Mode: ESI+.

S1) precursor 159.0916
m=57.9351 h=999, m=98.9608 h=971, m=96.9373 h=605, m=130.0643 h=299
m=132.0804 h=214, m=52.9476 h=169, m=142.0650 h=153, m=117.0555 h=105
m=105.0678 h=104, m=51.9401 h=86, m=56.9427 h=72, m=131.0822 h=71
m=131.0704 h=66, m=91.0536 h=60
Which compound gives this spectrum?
Tentative composition C10H11N2+. This spectrum alone may not be enough to confirm it. Much of the strong signal is not assigned to this ion. tR 5.9 min.

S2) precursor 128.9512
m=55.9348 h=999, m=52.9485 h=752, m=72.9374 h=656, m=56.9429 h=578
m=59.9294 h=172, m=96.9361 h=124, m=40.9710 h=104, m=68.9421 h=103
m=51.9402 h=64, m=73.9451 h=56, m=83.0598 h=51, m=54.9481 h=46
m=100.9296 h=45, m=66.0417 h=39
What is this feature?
Likely inorganic or metal-containing ion. Confidence 0.80. tR 5.9 min.

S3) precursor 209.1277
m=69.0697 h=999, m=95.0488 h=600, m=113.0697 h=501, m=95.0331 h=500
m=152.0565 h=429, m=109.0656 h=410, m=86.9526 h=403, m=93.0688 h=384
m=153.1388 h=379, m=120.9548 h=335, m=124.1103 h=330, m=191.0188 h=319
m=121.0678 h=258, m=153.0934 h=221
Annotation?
Fragments with one fitting formula: 153.1388 C9H17N2+, 69.0697 C5H9+. Ranked ion formulas (unconfirmed): C11H17N2O2+ (score 0.20, explains 47%). tR 5.9 min.

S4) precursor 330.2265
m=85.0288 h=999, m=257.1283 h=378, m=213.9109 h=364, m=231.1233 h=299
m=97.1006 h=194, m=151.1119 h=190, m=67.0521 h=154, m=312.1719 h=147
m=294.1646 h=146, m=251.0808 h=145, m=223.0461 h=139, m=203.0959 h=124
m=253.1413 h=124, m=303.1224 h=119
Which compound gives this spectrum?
Tentative composition C17H32NO5+. tR 5.9 min.

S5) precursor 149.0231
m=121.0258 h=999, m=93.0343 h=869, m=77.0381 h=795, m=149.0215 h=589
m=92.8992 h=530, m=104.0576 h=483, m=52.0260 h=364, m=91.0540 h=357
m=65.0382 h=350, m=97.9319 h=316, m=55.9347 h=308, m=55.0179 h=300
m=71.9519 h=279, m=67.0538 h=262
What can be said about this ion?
The ion is C8H5O3+. Much of the strong signal is not assigned to this ion. tR 5.9 min.

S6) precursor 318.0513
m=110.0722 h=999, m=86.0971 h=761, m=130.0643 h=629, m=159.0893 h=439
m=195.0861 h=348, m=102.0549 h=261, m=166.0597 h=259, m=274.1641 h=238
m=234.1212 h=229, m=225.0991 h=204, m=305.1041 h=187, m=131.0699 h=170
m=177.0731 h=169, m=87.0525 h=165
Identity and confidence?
Tentative composition C12H13N3NaO4S+. This ion alone may not settle the call. tR 6.0 min.

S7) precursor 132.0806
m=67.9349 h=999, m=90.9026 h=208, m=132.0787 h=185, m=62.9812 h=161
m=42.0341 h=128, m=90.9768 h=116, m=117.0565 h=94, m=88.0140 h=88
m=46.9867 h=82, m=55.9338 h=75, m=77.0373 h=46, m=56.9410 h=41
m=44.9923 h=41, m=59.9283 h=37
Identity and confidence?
Tentative composition C9H10N+. Much of the strong signal is not assigned to this ion. tR 6.1 min.

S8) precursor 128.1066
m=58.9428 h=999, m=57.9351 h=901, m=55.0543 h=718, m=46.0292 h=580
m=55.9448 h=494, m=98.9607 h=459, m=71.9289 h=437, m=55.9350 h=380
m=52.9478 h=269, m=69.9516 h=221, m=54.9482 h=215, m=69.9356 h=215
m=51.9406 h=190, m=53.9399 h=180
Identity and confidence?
Tentative composition C7H14NO+. Much of the strong signal is not assigned to this ion. tR 6.1 min.

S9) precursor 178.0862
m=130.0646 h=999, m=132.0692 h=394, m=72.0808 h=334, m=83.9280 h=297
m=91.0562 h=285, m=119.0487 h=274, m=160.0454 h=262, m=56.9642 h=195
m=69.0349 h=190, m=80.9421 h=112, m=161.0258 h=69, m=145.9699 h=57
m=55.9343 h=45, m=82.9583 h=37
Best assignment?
C10H12NO2+; most likely C10H11NO2 as [M+H]+. No structure assigned. tR 6.1 min.

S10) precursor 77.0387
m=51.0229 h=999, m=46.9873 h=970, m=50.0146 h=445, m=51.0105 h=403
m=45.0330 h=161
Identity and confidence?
Tentative composition C6H5+. Much of the strong signal is not assigned to this ion. tR 6.1 min.

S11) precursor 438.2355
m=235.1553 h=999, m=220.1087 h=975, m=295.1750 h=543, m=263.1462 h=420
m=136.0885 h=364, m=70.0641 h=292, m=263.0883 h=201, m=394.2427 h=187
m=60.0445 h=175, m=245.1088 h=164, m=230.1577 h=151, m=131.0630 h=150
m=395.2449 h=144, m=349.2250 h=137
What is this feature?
Mass differences fit CO2 to 394.2427, C8H13NO5 to 235.1553. Fragments with one fitting formula: 70.0641 C4H8N+, 60.0445 C2H6NO+. tR 6.2 min.

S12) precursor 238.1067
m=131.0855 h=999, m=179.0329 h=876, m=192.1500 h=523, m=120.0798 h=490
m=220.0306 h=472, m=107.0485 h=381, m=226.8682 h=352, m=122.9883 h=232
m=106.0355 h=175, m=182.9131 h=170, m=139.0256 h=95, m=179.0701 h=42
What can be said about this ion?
Tentative composition C12H16NO4+. Confidence 0.64. tR 6.2 min.
Peaks:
179.0701 C10H11O3+ loss of C2H5NO
179.0329 C9H7O4+ loss of C3H9N
131.0855 C10H11+
120.0798 C8H10N+
107.0485 C7H7O+

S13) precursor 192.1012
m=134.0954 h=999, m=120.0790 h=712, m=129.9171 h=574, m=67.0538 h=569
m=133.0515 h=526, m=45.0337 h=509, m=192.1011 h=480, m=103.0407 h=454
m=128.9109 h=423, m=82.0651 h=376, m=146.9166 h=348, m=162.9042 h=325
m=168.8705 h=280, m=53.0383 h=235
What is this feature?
Tentative composition C11H14NO2+. Confidence 0.73. tR 6.2 min.
Peaks:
192.1011 C11H14NO2+ precursor
134.0954 C9H12N+ loss of C2H2O2
133.0515 C8H7NO+•
120.0790 C8H10N+ loss of C3H4O2
103.0407 C7H5N+•
82.0651 C5H8N+
67.0538 C5H7+
53.0383 C4H5+
45.0337 C2H5O+

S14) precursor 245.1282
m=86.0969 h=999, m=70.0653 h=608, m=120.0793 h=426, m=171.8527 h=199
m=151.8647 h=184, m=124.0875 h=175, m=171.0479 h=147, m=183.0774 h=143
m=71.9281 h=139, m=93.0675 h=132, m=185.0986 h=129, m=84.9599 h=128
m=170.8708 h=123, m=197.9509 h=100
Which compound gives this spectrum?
Tentatively cyclo(L-Phe-D-Pro), O=C1NC(Cc2ccccc2)C(=O)N2CCCC12 or a related isomer (C14H16N2O2, [M+H]+). Class: Carboxylic acids and derivatives. Confidence 0.59. tR 6.2 min.
Peaks:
120.0793 C8H10N+
86.0969 C5H12N+
70.0653 C4H8N+
Chance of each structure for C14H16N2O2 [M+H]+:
cyclo(L-Phe-D-Pro), O=C1NC(Cc2ccccc2)C(=O)N2CCCC12: 0.59
none of these: 0.41

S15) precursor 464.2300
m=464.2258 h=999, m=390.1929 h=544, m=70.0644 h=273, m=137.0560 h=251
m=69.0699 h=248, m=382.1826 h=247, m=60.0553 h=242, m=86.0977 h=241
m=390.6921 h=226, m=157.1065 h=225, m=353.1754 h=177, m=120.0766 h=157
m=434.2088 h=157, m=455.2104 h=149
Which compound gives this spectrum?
Fragments with one fitting formula: 70.0644 C4H8N+, 69.0699 C5H9+. tR 6.3 min.

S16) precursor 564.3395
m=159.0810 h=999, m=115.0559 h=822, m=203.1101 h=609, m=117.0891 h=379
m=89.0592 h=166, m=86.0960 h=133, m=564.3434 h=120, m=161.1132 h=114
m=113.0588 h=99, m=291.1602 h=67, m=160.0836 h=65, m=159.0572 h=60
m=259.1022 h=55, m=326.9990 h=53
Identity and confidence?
Fragments with one fitting formula: 89.0592 C4H9O2+, 86.0960 C5H12N+. tR 6.3 min.

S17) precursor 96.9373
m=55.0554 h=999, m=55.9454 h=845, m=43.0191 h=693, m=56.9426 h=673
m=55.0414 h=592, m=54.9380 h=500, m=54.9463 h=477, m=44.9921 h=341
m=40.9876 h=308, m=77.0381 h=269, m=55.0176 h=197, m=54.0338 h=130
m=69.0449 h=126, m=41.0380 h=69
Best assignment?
Unassigned. tR 6.3 min.

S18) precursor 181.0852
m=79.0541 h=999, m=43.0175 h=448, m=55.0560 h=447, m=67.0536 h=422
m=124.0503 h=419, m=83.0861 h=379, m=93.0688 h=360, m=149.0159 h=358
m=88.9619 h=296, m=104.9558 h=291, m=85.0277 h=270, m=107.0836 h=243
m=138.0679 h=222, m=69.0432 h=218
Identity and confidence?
Tentative composition C10H13O3+. Confidence 0.88. tR 6.4 min.
Peaks:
138.0679 C8H10O2+•
124.0503 C7H8O2+•
93.0688 C7H9+ loss of C3H4O3
85.0277 C4H5O2+ loss of C6H8O
83.0861 C6H11+ loss of C4H2O3
79.0541 C6H7+
67.0536 C5H7+
43.0175 C2H3O+

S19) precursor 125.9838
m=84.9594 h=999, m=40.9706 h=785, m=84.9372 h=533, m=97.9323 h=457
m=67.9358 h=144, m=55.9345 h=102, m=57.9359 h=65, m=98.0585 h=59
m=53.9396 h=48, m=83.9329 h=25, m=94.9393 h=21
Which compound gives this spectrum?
Likely inorganic or metal-containing ion. Confidence 0.80. tR 6.4 min.

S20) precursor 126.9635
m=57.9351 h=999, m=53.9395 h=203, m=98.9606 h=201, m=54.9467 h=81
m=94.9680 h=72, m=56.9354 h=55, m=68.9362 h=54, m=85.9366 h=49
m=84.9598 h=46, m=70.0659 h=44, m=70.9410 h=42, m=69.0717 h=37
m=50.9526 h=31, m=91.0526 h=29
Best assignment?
Likely inorganic or metal-containing ion. Confidence 0.80. tR 6.4 min.

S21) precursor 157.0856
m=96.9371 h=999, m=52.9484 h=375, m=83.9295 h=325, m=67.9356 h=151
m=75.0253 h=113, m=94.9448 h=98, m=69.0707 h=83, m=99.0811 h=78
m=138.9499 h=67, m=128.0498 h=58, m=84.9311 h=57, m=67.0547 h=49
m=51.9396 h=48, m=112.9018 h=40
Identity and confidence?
Fragments with one fitting formula: 69.0707 C5H9+. tR 6.4 min.

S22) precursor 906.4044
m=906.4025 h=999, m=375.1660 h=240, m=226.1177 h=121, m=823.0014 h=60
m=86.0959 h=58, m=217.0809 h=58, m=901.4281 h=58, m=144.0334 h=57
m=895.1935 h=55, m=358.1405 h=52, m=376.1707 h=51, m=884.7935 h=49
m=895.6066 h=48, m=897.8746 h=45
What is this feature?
Tentative composition C37H64N9O13S2+. Confidence 0.58. tR 6.4 min.
Peaks:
906.4025 C37H64N9O13S2+ precursor
86.0959 C5H12N+
Chance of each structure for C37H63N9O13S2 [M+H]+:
CSCCC(NC(=O)C(CCC(N)=O)NC(=O)C1CCCN1C(=O)C(CCSC)NC(=O)C(CC(=O)O)NC(=O)C(NC(=O)C(CC(C)C)NC(=O)C(C)N)C(C)O)C(=O)O: 0.38
none of these: 0.62

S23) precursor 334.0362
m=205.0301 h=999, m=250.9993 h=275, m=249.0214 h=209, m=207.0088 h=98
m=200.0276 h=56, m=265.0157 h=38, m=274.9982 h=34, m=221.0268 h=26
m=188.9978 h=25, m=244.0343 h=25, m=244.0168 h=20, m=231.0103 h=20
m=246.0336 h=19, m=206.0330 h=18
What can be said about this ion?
Reads as iron adduct ion (FeC14H16NO5+). Confidence 0.60. tR 6.5 min.

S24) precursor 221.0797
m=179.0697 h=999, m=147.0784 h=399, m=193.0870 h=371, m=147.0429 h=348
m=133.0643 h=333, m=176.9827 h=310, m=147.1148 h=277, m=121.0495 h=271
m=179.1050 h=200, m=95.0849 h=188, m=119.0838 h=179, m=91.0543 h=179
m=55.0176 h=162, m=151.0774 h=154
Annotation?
Tentative composition C12H13O4+. Confidence 0.60. tR 6.5 min.
Peaks:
179.0697 C10H11O3+ loss of C2H2O
147.0429 C9H7O2+ loss of C3H6O2
133.0643 C9H9O+ loss of C3H4O3
121.0495 C4H9O4+
119.0838 C9H11+
91.0543 C7H7+
55.0176 C3H3O+

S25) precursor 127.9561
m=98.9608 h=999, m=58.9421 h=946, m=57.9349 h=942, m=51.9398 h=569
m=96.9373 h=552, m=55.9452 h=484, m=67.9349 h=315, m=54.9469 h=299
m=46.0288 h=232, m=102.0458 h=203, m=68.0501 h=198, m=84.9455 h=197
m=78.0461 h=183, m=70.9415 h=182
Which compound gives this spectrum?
Likely inorganic or metal-containing ion. Confidence 0.80. tR 6.5 min.

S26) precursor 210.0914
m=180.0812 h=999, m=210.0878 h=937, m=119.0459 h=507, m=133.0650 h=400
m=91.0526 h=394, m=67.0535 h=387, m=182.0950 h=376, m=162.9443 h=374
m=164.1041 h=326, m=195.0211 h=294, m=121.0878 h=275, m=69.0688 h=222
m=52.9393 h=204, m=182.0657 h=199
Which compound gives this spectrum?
Mass differences fit CO to 182.0950. Fragments with one fitting formula: 69.0688 C5H9+. tR 6.5 min.

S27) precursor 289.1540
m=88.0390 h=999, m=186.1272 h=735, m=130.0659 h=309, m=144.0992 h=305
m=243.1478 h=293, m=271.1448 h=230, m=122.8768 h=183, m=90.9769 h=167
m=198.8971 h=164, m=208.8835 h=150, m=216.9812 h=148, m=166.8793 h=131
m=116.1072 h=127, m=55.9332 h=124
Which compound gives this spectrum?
Tentative composition C16H21N2O3+. tR 6.5 min.

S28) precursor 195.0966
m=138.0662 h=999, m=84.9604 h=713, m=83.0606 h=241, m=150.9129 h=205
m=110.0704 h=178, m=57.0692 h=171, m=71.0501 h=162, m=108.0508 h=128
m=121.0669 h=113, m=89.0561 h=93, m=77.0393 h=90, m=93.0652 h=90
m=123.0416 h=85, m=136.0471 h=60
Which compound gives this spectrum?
Fragments with one fitting formula: 83.0606 C4H7N2+, 77.0393 C6H5+, 57.0692 C4H9+. tR 6.6 min.

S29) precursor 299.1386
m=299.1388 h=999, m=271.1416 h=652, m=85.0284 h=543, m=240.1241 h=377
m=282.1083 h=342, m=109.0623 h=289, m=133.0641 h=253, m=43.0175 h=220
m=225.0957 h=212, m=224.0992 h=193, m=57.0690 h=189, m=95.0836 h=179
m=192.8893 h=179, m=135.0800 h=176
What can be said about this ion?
Tentative composition C17H19N2O3+. tR 6.6 min.

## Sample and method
Source: Homo sapiens
Acquired on: 6545 Q-TOF LC/MS
Run details: dose: 5 uL injection; method: reversed-phase LC
Data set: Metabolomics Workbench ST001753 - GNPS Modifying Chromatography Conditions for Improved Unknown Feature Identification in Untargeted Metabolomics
